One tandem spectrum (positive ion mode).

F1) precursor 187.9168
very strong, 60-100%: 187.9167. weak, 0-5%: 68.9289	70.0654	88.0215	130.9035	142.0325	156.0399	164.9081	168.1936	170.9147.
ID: Reads as inorganic or metal-containing ion. A better scan would help confirm this. RT = 0.4 min

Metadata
Source: Mus musculus
Instrument: Q Exactive
Preparation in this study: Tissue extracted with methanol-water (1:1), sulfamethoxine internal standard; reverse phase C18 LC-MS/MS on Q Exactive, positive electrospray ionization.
Sample metadata: material: uterus; sex: female; method: C18 reverse phase, positive ESI, Q Exactive; extract: methanol-water (1:1)
Dataset: ABX 3D Mouse Plates 17-21
Repository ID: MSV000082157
